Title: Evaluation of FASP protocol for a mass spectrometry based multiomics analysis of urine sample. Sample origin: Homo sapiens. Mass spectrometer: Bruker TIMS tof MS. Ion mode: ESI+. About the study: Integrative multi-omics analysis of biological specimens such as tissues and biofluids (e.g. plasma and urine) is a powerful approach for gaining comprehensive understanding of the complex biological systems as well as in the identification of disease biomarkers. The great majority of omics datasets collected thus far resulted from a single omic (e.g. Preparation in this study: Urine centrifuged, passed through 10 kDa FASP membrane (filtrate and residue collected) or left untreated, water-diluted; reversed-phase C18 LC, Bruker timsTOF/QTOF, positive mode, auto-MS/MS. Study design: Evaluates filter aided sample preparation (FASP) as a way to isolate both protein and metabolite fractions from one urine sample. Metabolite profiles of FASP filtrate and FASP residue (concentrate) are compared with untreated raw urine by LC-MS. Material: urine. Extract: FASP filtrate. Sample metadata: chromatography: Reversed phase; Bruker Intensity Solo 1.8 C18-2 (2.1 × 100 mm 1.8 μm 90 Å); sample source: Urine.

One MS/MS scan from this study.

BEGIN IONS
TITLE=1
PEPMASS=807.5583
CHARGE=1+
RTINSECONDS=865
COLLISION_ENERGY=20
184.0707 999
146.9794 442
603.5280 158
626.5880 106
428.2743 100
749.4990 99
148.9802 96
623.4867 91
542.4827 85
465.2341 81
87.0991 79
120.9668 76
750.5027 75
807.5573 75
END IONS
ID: Not annotated.
